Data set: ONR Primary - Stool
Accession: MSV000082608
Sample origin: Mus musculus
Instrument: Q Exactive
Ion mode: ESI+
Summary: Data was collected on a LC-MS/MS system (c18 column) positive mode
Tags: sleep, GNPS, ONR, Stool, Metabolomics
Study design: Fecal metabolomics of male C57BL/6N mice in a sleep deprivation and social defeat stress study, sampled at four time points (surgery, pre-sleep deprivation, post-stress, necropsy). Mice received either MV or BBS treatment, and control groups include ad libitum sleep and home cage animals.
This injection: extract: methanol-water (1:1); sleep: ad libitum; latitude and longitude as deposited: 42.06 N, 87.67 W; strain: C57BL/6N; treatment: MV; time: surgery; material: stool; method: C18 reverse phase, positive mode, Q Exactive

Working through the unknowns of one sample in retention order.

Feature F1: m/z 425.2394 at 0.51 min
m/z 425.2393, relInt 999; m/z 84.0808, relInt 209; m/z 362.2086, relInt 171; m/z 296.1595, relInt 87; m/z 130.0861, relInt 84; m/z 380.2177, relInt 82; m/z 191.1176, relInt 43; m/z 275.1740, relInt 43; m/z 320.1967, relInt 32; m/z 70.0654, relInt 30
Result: Ion C20H33N4O6+, likely [M+H]+ of C20H32N4O6; structure open. Likely class: Carboxylic acids and derivatives. Confidence 0.72.
Peaks: 70.0654: C4H8N+; 84.0808: C5H10N+; 130.0861: C6H12NO2+; 191.1176: C11H15N2O+; 275.1740: C16H23N2O2+; 296.1595: C14H22N3O4+; 320.1967: C17H26N3O3+; 362.2086: C19H28N3O4+; 380.2177: C19H30N3O5+; 425.2393: C20H33N4O6+ precursor

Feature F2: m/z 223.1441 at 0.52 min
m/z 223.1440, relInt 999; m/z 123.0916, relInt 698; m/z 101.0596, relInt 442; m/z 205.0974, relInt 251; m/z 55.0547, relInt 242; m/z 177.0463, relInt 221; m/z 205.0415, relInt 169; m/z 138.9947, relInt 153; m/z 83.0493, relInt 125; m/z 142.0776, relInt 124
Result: Best ion formula, uncertain: C12H19N2O2+. Confidence 0.64.
Peaks: 55.0547: C4H7+; 83.0493: C5H7O+; 101.0596: C5H9O2+; 123.0916: C7H11N2+; 142.0776: C11H10+•; 223.1440: C12H19N2O2+ precursor

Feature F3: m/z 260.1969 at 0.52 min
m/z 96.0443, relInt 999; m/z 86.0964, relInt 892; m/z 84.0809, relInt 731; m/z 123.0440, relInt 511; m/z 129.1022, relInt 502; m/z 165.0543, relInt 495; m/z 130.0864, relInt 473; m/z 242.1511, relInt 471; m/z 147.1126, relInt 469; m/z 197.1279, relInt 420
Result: [M+H]+ of C12H25N3O3; a weak lead is isoleucyl-lysine, CCC(C)C(N)C(=O)NC(CCCCN)C(=O)O or something close to it. Likely class: Carboxylic acids and derivatives. Confidence 0.56.
Peaks: 84.0809: C5H10N+; 86.0964: C5H12N+; 96.0443: C5H6NO+; 123.0440: C7H7O2+; 129.1022: C6H13N2O+; 130.0864: C6H12NO2+; 147.1126: C6H15N2O2+; 197.1279: C10H17N2O2+
Possible structures for C12H25N3O3 [M+H]+ (probability): isoleucyl-lysine, CCC(C)C(N)C(=O)NC(CCCCN)C(=O)O (0.20); leucyllysine, CC(C)CC(N)C(=O)NC(CCCCN)C(=O)O (0.04); none of these (0.76)

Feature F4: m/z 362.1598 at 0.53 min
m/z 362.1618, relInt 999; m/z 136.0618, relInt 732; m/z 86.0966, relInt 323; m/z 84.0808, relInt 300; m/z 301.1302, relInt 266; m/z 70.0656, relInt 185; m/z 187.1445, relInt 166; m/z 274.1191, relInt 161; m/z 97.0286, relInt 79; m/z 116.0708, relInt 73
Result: Fragments with one fitting formula: 136.0618 C5H6N5+, 116.0708 C5H10NO2+, 97.0286 C5H5O2+, 86.0966 C5H12N+, 84.0808 C5H10N+, 70.0656 C4H8N+. Commonly read as 136.0618 (protonated adenine), 86.0966 (leucine or isoleucine immonium), 84.0808 (lysine or pipecolate immonium), though other structures fit.

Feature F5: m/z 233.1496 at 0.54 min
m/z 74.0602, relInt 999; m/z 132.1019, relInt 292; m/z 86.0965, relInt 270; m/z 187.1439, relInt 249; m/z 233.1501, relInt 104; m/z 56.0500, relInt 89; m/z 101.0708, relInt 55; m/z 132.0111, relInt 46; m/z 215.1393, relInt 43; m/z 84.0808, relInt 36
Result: Ion C10H21N2O4+, likely [M+H]+ of C10H20N2O4; structure open. Likely class: Carboxylic acids and derivatives. Confidence 0.98.
Peaks: 56.0500: C3H6N+; 74.0602: C3H8NO+; 86.0965: C5H12N+; 101.0708: C4H9N2O+; 132.1019: C6H14NO2+; 187.1439: C9H19N2O2+; 215.1393: C10H19N2O3+; 233.1501: C10H21N2O4+ precursor
Possible structures for C10H20N2O4 [M+H]+ (probability): Threonylleucine, CC(C)CC(NC(=O)C(N)C(C)O)C(=O)O (0.30); Thr-Ile, CCC(C)C(NC(=O)C(N)C(C)O)C(=O)O (0.10); none of these (0.60)

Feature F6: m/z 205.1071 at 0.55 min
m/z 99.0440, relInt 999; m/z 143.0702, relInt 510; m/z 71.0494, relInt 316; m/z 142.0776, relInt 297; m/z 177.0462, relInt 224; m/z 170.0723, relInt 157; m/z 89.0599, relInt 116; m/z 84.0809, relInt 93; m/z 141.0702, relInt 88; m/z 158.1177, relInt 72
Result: [M+H]+ of C9H16O5; best candidate, uncertain: 2-(2-hydroxyethoxy)ethyl 4-oxopentanoate, CC(=O)CCC(=O)OCCOCCO. Confidence 0.55.
Peaks: 71.0494: C4H7O+; 89.0599: C4H9O2+; 99.0440: C5H7O2+; 143.0702: C7H11O3+
Possible structures for C9H16O5 [M+H]+ (probability): 2-(2-hydroxyethoxy)ethyl 4-oxopentanoate, CC(=O)CCC(=O)OCCOCCO (0.55); 2-hydroxyethyl 3-(2-hydroxyethoxy)-2-methylbut-2-enoate, CC(OCCO)=C(C)C(=O)OCCO (0.03); none of these (0.42)

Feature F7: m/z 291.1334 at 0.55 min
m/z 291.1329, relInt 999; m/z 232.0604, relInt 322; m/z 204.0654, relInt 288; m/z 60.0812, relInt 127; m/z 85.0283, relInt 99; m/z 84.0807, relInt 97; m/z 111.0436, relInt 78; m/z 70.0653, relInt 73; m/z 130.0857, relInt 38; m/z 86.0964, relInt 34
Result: Best ion formula, uncertain: C15H19N2O4+. Confidence 0.82.
Peaks: 60.0812: C3H10N+; 70.0653: C4H8N+; 84.0807: C5H10N+; 85.0283: C4H5O2+; 86.0964: C5H12N+; 111.0436: C6H7O2+; 130.0857: C6H12NO2+; 204.0654: C11H10NO3+; 232.0604: C12H10NO4+; 291.1329: C15H19N2O4+ precursor
Possible structures (probability): C[N+](C)(C)CC(=O)Oc1ccc2[nH]cc(CC(=O)O)c2c1 as [M]+ (in silico) (0.15); 2-(butanoylamino)-3-(5-hydroxy-1H-indol-3-yl)propanoic acid, CCCC(=O)NC(Cc1c[nH]c2ccc(O)cc12)C(=O)O as [M+H]+ (0.05); none of these (0.80)

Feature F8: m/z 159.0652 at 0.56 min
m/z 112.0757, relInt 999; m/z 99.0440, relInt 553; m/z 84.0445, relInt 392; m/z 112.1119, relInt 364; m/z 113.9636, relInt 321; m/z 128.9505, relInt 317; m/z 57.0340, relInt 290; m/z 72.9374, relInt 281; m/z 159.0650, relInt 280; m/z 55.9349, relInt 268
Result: Neutral losses: C2H4O2 to 99.0440. Fragments with one fitting formula: 99.0440 C5H7O2+, 84.0445 C4H6NO+, 57.0340 C3H5O+. Commonly read as 84.0445 (glutamate or glutamine fragment), though other structures fit.
